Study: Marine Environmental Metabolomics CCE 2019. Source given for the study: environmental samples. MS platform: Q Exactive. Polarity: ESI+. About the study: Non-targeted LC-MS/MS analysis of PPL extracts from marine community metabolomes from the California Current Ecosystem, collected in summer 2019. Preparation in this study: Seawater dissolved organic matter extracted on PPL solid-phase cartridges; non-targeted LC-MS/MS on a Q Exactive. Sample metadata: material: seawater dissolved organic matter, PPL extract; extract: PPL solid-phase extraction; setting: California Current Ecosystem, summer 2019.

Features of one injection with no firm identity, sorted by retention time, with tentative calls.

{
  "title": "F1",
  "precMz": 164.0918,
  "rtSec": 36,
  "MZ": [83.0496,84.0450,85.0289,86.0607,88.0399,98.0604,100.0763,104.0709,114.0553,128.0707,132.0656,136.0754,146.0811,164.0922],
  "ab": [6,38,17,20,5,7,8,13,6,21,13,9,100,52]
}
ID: Ion C6H14NO4+, likely [M+H]+ of C6H13NO4; structure open. Confidence 0.88.
Peak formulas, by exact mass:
83.0496 = C5H7O+ (CH7NO3 lost)
84.0450 = C4H6NO+ (C2H8O3 lost)
85.0289 = C4H5O2+ (C2H9NO2 lost)
86.0607 = C4H8NO+ (C2H6O3 lost)
88.0399 = C3H6NO2+ (C3H8O2 lost)
98.0604 = C5H8NO+ (CH6O3 lost)
100.0763 = C5H10NO+ (CH2O2 + H2O lost)
104.0709 = C4H10NO2+ (C2H4O2 lost)
114.0553 = C5H8NO2+ (CH6O2 lost)
128.0707 = C6H10NO2+ (2 H2O lost)
132.0656 = C5H10NO3+ (CH4O lost)
146.0811 = C6H12NO3+ (H2O lost)
164.0922 = C6H14NO4+ (precursor)

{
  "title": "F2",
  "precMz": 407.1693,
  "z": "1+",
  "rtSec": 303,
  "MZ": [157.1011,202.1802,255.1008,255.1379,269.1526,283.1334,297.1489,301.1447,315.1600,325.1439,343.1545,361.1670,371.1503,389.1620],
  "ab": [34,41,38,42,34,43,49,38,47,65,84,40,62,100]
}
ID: Mass differences fit 2 H2O to 371.1503, CH2O2 + H2O to 343.1545. No formula scored well. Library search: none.

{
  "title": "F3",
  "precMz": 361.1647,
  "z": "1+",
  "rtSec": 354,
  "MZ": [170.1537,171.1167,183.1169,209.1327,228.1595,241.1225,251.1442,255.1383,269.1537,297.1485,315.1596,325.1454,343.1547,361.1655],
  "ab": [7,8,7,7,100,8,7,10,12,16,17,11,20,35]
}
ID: Ion C20H25O6+, likely [M+H]+ of C20H24O6; structure open.

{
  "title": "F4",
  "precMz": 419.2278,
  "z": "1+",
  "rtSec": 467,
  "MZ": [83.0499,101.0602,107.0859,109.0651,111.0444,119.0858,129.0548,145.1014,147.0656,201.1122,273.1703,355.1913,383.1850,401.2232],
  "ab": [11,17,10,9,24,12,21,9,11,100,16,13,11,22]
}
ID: Tentatively (AA-BD)2 linear, O=C(O)CCCCC(=O)OCCCCOC(=O)CCCCC(=O)OCCCCO or a related isomer (C20H34O9, [M+H]+). A better scan would help confirm this. Confidence 0.68.
Ranked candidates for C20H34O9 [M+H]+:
(AA-BD)2 linear, O=C(O)CCCCC(=O)OCCCCOC(=O)CCCCC(=O)OCCCCO, p=0.16
not listed, p=0.84
Peak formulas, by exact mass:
83.0499 = C5H7O+
101.0602 = C5H9O2+
107.0859 = C8H11+
109.0651 = C7H9O+
111.0444 = C6H7O2+
119.0858 = C9H11+
129.0548 = C6H9O3+
145.1014 = C11H13+
147.0656 = C6H11O4+
201.1122 = C10H17O4+
273.1703 = C14H25O5+

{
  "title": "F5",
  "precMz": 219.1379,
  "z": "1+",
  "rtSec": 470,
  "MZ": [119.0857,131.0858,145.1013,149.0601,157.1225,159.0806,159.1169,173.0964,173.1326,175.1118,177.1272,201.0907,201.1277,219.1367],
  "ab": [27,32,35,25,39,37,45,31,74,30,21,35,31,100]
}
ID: Mass differences fit H2O to 201.1277, CH2O2 to 173.1326, C2H6O to 173.0964, C2H4O2 to 159.1169. Tentative formulas, best first: C14H19O2+, score 0.96. Assuming C14H19O2+: main product ions: 201.1277 C14H17O+, 177.1272 C12H17O+, 175.1118 C12H15O+, 173.1326 C13H17+, 173.0964 C12H13O+, 159.1169 C12H15+, 159.0806 C11H11O+, 149.0601 C9H9O2+, 145.1013 C11H13+, 131.0858 C10H11+, 119.0857 C9H11+. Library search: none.

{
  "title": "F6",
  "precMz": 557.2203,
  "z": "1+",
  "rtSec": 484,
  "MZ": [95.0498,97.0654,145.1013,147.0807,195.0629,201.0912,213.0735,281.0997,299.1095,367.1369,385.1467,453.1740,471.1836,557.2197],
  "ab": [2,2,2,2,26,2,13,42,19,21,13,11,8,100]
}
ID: Likely CC(O)CC(=O)OC(C)CC(=O)OC(C)CC(=O)OC(C)CC(=O)OC(C)CC(=O)OC(C)CC(=O)O (C24H38O13, [M+Na]+). Class: Carboxylic acids and derivatives. Confidence 0.77.
Ranked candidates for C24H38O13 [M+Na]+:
CC(O)CC(=O)OC(C)CC(=O)OC(C)CC(=O)OC(C)CC(=O)OC(C)CC(=O)OC(C)CC(=O)O, p=0.77
not listed, p=0.23
Peak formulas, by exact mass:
95.0498 = C6H7O+
97.0654 = C6H9O+
145.1013 = C11H13+
147.0807 = C10H11O+
195.0629 = C8H12NaO4+
201.0912 = C13H13O2+
213.0735 = C8H14NaO5+
281.0997 = C12H18NaO6+
367.1369 = C16H24NaO8+
453.1740 = C20H30NaO10+
557.2197 = C24H38NaO13+ (precursor)

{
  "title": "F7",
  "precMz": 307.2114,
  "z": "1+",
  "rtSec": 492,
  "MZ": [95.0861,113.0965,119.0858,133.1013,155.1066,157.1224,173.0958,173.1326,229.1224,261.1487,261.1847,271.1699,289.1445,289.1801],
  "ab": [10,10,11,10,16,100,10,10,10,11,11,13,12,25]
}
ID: Tentatively 2-[2-[2-(2-hydroxyethoxy)ethoxy]ethoxy]ethyl heptanoate, CCCCCCC(=O)OCCOCCOCCOCCO or a related isomer (C15H30O6, [M+H]+). A better scan would help confirm this. Confidence 0.50.
Ranked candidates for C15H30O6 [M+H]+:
2-[2-[2-(2-hydroxyethoxy)ethoxy]ethoxy]ethyl heptanoate, CCCCCCC(=O)OCCOCCOCCOCCO, p=0.33
not listed, p=0.67
Peak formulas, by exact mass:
95.0861 = C7H11+
113.0965 = C7H13O+
119.0858 = C9H11+
133.1013 = C10H13+
155.1066 = C9H15O2+
157.1224 = C9H17O2+
173.1326 = C13H17+

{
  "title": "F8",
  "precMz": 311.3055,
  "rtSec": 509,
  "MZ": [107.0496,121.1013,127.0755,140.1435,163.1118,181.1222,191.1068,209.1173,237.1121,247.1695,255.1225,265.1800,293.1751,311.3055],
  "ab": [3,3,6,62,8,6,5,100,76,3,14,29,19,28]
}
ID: Ion formula C19H39N2O+; adduct and structure open. Another ion of the same compound would help confirm this. Much of the strong signal is not assigned to this ion.

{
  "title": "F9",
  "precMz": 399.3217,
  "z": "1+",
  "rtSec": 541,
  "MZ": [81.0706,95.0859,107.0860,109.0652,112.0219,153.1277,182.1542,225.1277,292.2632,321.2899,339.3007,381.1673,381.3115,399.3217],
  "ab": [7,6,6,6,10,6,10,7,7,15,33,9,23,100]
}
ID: Ion formula probably C22H43N2O4+. Confidence 0.90.
Peak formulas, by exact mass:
81.0706 = C6H9+
95.0859 = C7H11+
107.0860 = C8H11+
109.0652 = C7H9O+
153.1277 = C10H17O+
182.1542 = C11H20NO+
339.3007 = C20H39N2O2+ (C2H4O2 lost)
381.3115 = C22H41N2O3+ (H2O lost)
399.3217 = C22H43N2O4+ (precursor)

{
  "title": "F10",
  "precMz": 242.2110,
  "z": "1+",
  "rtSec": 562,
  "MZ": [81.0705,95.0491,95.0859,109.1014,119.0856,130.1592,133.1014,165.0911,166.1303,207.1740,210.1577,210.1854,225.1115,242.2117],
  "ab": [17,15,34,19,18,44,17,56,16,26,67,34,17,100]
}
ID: Ion formula probably C14H28NO2+. A better scan would help confirm this. Confidence 0.84.
Peak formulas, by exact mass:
81.0705 = C6H9+
95.0491 = C6H7O+
95.0859 = C7H11+
109.1014 = C8H13+
119.0856 = C9H11+
130.1592 = C8H20N+
133.1014 = C10H13+
207.1740 = C14H23O+ (H2O + NH3 lost)
210.1854 = C13H24NO+ (CH4O lost)
242.2117 = C14H28NO2+ (precursor)

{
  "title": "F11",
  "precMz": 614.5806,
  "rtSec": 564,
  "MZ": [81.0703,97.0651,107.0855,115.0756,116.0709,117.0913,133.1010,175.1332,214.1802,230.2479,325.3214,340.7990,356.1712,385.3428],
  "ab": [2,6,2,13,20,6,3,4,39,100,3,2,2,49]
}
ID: Fragments with one fitting formula: 117.0913 C6H13O2+, 116.0709 C5H10NO2+, 115.0756 C6H11O2+, 97.0651 C6H9O+. No formula scored well. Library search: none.

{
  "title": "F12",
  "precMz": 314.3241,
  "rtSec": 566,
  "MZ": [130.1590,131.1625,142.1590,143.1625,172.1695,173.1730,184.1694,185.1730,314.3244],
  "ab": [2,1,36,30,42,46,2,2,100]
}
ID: Ion C19H41N2O+, likely [M+H]+ of C19H40N2O; structure open. Class: Carboxylic acids and derivatives. What was isolated is the M+1 isotope of that ion. Confidence 0.85.

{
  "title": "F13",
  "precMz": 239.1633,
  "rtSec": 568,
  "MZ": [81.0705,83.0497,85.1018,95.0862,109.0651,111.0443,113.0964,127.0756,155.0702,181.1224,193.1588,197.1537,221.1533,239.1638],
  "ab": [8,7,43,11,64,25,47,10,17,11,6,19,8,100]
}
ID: Ion C14H23O3+, likely [M+H]+ of C14H22O3; structure open. Confidence 0.85.
Peak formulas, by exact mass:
81.0705 = C6H9+
83.0497 = C5H7O+
85.1018 = C6H13+
95.0862 = C7H11+
109.0651 = C7H9O+
111.0443 = C6H7O2+
113.0964 = C7H13O+
127.0756 = C7H11O2+
155.0702 = C8H11O3+ (C6H12 lost)
181.1224 = C11H17O2+ (C3H6O lost)
193.1588 = C13H21O+ (CH2O2 lost)
197.1537 = C12H21O2+ (C2H2O lost)
221.1533 = C14H21O2+ (H2O lost)
239.1638 = C14H23O3+ (precursor)

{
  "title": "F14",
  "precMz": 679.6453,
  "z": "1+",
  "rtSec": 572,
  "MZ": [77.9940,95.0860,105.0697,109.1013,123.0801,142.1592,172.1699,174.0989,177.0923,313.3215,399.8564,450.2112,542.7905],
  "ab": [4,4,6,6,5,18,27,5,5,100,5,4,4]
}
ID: Fragments with one fitting formula: 172.1699 C10H22NO+, 142.1592 C9H20N+, 109.1013 C8H13+, 105.0697 C8H9+. Tentative formulas, best first: C41H83N4O3+, score 0.12. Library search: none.

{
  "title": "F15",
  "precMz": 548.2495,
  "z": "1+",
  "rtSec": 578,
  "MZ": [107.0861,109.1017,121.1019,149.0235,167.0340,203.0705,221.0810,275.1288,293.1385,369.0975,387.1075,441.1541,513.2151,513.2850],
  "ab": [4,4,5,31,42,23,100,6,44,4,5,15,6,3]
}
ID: Fragments with one fitting formula: 149.0235 C8H5O3+, 121.1019 C9H13+. No formula scored well. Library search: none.

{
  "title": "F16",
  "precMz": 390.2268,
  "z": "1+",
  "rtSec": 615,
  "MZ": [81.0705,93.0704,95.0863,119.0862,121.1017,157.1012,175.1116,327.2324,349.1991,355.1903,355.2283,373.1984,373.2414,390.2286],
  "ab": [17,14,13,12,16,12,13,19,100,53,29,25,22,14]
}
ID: Ion formula C22H32NO5+; adduct and structure open. A better scan would help confirm this.

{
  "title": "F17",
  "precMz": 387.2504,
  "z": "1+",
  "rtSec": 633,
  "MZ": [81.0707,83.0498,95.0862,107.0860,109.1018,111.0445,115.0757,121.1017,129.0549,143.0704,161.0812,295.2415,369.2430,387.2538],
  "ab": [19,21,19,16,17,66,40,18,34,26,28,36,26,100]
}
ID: Ion C19H40KO5+, likely [M+K]+ of C19H40O5; structure open. Another ion of the same compound would help confirm this. Confidence 0.76.
Peak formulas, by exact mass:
81.0707 = C6H9+
83.0498 = C5H7O+
95.0862 = C7H11+
107.0860 = C8H11+
109.1018 = C8H13+
111.0445 = C6H7O2+
115.0757 = C6H11O2+
121.1017 = C9H13+
129.0549 = C6H9O3+
143.0704 = C7H11O3+
161.0812 = C7H13O4+
295.2415 = C17H36KO+ (C2H4O4 lost)
387.2538 = C19H40KO5+ (precursor)

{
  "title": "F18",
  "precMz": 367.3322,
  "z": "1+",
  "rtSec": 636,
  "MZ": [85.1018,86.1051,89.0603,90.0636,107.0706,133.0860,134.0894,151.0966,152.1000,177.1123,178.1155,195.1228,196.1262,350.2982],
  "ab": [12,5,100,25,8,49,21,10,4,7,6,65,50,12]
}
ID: Fragments with one fitting formula: 151.0966 C6H15O4+, 133.0860 C6H13O3+, 107.0706 C4H11O3+, 89.0603 C4H9O2+, 85.1018 C6H13+. No formula scored well. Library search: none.

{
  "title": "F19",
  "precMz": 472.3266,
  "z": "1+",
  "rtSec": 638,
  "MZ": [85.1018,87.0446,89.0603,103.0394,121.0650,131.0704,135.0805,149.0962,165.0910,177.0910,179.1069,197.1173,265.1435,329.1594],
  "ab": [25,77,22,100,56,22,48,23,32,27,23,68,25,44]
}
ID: Tentatively CCCCCCCCCc1ccc(OCCOCCOCCOCCOCC(=O)O)cc1 or a related isomer (C25H42O7, [M+NH4]+). Confidence 0.52.
Ranked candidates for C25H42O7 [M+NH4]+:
CCCCCCCCCc1ccc(OCCOCCOCCOCCOCC(=O)O)cc1, p=0.21
CCC(C)CCC(CC)c1ccc(OCCOCCOCCOCCOCC(=O)O)cc1, p=0.09
CCCCCCC(C)(C)c1ccc(OCCOCCOCCOCCOCC(=O)O)cc1 (in silico), p=0.05
not listed, p=0.65
Peak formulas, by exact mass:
85.1018 = C6H13+
87.0446 = C4H7O2+
103.0394 = C4H7O3+
121.0650 = C8H9O+
131.0704 = C6H11O3+
135.0805 = C9H11O+
149.0962 = C10H13O+
165.0910 = C10H13O2+
177.0910 = C11H13O2+
179.1069 = C11H15O2+
197.1173 = C11H17O3+

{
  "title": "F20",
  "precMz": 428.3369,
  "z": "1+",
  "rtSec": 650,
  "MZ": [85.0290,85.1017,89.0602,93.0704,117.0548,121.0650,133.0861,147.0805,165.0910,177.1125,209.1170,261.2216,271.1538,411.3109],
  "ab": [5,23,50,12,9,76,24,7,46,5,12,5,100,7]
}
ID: Ion C24H46NO5+, likely [M+NH4]+ of C24H42O5; structure open. Confidence 0.97.
Peak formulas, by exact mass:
85.0290 = C4H5O2+
85.1017 = C6H13+
93.0704 = C7H9+
117.0548 = C5H9O3+
121.0650 = C8H9O+
147.0805 = C10H11O+
165.0910 = C10H13O2+
209.1170 = C12H17O3+
411.3109 = C24H43O5+ (NH3 lost)

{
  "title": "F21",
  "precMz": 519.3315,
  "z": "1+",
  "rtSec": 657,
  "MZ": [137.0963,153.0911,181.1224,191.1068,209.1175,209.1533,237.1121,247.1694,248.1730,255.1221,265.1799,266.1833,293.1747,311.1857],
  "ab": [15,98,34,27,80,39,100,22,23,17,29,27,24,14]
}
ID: Ion C30H47O7+, likely [M+H]+ of C30H46O7; structure open. Confidence 0.84.
Peak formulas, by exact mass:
137.0963 = C9H13O+
153.0911 = C9H13O2+
181.1224 = C11H17O2+
191.1068 = C12H15O2+
209.1175 = C12H17O3+
237.1121 = C13H17O4+
247.1694 = C16H23O2+
265.1799 = C16H25O3+
293.1747 = C17H25O4+
311.1857 = C17H27O5+

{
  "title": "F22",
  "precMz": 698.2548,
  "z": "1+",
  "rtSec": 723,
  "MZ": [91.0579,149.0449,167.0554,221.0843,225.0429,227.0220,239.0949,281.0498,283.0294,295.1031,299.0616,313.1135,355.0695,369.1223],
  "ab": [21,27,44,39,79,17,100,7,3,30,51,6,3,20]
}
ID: Likely siloxane background ion. Confidence 0.95.
